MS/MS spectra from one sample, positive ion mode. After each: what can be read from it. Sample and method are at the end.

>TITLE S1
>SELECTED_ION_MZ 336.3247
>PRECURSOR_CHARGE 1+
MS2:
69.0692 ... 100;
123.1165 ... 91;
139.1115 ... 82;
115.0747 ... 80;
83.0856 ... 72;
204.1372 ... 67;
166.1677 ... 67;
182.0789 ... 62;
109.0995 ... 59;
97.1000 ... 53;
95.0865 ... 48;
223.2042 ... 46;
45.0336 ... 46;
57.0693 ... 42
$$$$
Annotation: Ion formula probably C22H42NO+. Confidence 0.88. Elutes at 114.1 min.
Annotated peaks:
45.0336: C2H5O+
57.0693: C4H9+
69.0692: C5H9+
83.0856: C6H11+
95.0865: C7H11+
97.1000: C7H13+
123.1165: C9H15+
139.1115: C9H15O+ (C13H27N lost)
223.2042: C15H27O+ (C7H15N lost)

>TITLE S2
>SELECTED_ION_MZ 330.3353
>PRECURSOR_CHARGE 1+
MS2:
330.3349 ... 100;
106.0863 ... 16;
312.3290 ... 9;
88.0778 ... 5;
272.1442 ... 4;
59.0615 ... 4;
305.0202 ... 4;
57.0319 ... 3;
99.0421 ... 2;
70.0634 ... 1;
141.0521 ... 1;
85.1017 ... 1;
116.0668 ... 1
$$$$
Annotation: Ion formula probably C20H44NO2+. This spectrum alone may not be enough to confirm it. Elutes at 114.4 min.

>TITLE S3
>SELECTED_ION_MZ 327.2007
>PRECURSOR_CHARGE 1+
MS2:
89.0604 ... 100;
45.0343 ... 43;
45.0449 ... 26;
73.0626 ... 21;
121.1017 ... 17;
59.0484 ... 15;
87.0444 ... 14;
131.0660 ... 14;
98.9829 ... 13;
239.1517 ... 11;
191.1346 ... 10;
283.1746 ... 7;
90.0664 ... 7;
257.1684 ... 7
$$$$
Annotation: [M+H]+ of C14H30O8, probably heptaethylene glycol, OCCOCCOCCOCCOCCOCCOCCO. Confidence 0.71. Elutes at 114.5 min.
Possible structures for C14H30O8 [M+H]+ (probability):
heptaethylene glycol, OCCOCCOCCOCCOCCOCCOCCO (0.71)
none of these (0.29)
Annotated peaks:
45.0343: C2H5O+
59.0484: C3H7O+
87.0444: C4H7O2+
89.0604: C4H9O2+
121.1017: C9H13+
283.1746: C12H27O7+ (C2H4O lost)

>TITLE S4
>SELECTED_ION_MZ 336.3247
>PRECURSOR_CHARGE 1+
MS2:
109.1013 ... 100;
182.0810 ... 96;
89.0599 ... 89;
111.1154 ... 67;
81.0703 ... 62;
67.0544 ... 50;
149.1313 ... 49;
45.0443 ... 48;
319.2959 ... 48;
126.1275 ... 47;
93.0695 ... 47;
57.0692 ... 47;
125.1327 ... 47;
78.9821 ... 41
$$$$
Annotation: A weak lead: FA 22:2 amide, C22H41NO, [M+H]+. Elutes at 114.8 min.

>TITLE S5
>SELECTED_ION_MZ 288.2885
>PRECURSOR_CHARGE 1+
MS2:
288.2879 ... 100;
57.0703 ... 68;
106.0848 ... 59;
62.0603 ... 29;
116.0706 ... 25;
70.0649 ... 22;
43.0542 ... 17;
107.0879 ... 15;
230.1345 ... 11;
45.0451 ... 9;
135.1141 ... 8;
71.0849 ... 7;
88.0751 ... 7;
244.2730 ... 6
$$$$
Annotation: Ion formula C17H38NO2+; adduct and structure open. Confidence 0.94. Elutes at 117.0 min.
Possible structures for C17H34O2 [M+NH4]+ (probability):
Methyl hexadecanoate, CCCCCCCCCCCCCCCC(=O)OC (0.28)
FA 17:0, CCCCCCCCCCCCCCCCC(=O)O (0.07)
none of these (0.65)
Annotated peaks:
43.0542: C3H7+
57.0703: C4H9+
62.0603: C2H8NO+
70.0649: C4H8N+
71.0849: C5H11+
88.0751: C4H10NO+
288.2879: C17H38NO2+ precursor

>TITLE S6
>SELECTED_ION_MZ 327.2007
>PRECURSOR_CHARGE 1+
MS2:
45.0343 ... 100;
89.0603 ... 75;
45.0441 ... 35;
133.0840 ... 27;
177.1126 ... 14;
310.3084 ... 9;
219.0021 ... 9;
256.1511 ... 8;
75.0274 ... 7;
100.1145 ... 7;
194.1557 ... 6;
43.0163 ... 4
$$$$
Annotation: Tentatively heptaethylene glycol, OCCOCCOCCOCCOCCOCCOCCO (C14H30O8, [M+H]+). This ion alone may not settle the call. Confidence 0.55. Elutes at 117.1 min.
Annotated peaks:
45.0343: C2H5O+
89.0603: C4H9O2+
177.1126: C8H17O4+ (C6H14O4 lost)

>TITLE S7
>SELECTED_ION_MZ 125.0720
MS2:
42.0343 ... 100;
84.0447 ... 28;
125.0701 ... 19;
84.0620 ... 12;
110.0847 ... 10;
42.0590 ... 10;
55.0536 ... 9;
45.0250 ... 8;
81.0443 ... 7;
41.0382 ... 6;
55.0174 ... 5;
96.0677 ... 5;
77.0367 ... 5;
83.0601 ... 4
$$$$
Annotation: Likely formula C6H8N2O ([M+H]+, ion C6H9N2O+). Confidence 0.84. Elutes at 117.7 min.
Possible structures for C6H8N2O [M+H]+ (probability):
2,4-dimethyl-1H-pyrimidin-6-one, Cc1cc(=O)[nH]c(C)n1 (0.08)
2,5-dimethyl-5H-pyrimidin-4-one, CC1=NC(=O)C(C)C=N1 (0.08)
5-methyl-7,7a-dihydroimidazo[5,1-b][1,3]oxazole, CC1=NCC2OC=CN12 (0.06)
7-methyl-1,4-dihydro-1,4-diazepin-5-one, CC1=CC(=O)NC=CN1 (0.05)
none of these (0.73)
Annotated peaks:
41.0382: C3H5+ (C3H4N2O lost)
42.0343: C2H4N+ (C4H5NO lost)
55.0174: C3H3O+ (C3H6N2 lost)
55.0536: C4H7+ (C2H2N2O lost)
81.0443: C4H5N2+ (C2H4O lost)
83.0601: C4H7N2+ (C2H2O lost)
84.0447: C4H6NO+ (C2H3N lost)
125.0701: C6H9N2O+ precursor

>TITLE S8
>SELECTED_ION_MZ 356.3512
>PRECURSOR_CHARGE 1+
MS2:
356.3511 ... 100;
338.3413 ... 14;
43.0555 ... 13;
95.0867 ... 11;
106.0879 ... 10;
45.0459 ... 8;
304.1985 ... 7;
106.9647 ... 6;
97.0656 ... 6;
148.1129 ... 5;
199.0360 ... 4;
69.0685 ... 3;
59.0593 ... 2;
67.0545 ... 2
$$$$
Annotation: Ion formula C22H46NO2+; adduct and structure open. Elutes at 118.1 min.

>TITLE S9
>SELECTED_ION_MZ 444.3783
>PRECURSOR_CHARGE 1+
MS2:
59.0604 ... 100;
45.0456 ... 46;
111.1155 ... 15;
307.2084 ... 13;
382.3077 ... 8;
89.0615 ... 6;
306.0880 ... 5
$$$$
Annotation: Ranked ion formulas (unconfirmed): C24H50N3O4+, score 0.53. The first would be C24H49N3O4 as [M+H]+. Assuming C24H50N3O4+: main product ions: 382.3077 C21H40N3O3+, 111.1155 C8H15+, 59.0604 C2H7N2+. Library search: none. Elutes at 118.6 min.

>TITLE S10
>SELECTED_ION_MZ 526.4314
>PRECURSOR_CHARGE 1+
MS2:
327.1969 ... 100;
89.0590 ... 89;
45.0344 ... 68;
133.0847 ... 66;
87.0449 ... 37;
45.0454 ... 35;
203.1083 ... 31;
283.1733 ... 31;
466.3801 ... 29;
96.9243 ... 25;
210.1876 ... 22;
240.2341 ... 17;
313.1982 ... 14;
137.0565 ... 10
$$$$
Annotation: Likely formula C27H56O8 ([M+NH4]+, ion C27H60NO8+). This scan alone may not settle the call. Confidence 0.85. Elutes at 119.3 min.
Possible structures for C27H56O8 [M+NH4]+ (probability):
CCCCCCCCCCCC(C)OCCOCCOCCOCCOCCOCCOCCO (in silico) (0.06)
CCCCCCCCCCCCCOCCOCCOCCOCCOCCOCCOCCO (0.05)
none of these (0.89)
Annotated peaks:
45.0344: C2H5O+
87.0449: C4H7O2+
283.1733: C12H27O7+

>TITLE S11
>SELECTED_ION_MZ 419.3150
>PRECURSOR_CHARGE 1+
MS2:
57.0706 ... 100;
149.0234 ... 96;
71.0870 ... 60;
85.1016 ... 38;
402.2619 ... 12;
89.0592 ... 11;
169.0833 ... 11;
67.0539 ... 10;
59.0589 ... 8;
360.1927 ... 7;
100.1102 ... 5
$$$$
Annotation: Fragments with one fitting formula: 89.0592 C4H9O2+, 85.1016 C6H13+, 67.0539 C5H7+, 57.0706 C4H9+. No confident formula. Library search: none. Elutes at 119.7 min.

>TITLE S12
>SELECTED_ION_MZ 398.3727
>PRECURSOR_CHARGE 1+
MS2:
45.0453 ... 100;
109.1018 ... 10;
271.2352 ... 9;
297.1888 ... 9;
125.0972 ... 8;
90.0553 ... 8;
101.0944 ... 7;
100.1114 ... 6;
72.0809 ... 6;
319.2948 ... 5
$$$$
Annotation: Fragments with one fitting formula: 109.1018 C8H13+, 100.1114 C6H14N+, 90.0553 C3H8NO2+, 72.0809 C4H10N+. Ranked ion formulas (unconfirmed): C23H48N3O2+, score 0.39. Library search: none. Elutes at 119.7 min.

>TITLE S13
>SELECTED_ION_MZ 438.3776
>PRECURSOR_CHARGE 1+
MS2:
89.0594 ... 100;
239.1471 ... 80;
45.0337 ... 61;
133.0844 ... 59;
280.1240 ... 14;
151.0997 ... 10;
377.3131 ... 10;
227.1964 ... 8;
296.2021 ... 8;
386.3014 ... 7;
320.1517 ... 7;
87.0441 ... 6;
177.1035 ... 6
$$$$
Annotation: [M+NH4]+ of C23H48O6; a weak lead is 2-[2-[2-[2-(2-tridecoxyethoxy)ethoxy]ethoxy]ethoxy]ethanol, CCCCCCCCCCCCCOCCOCCOCCOCCOCCO or something close to it. Class: Organooxygen compounds. Confidence 0.51. Elutes at 120.0 min.
Possible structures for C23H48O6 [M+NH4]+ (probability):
2-[2-[2-[2-(2-tridecoxyethoxy)ethoxy]ethoxy]ethoxy]ethanol, CCCCCCCCCCCCCOCCOCCOCCOCCOCCO (0.18)
CCCCCCCCCCCC(C)OCCOCCOCCOCCOCCO (in silico) (0.05)
none of these (0.77)
Annotated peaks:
45.0337: C2H5O+
87.0441: C4H7O2+
151.0997: C9H13NO+•
239.1471: C10H23O6+ (C13H29N lost)

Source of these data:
Sample origin: Homo sapiens
Acquired on: 6545 Q-TOF LC/MS
Run details: dose: 5 uL injection
Title: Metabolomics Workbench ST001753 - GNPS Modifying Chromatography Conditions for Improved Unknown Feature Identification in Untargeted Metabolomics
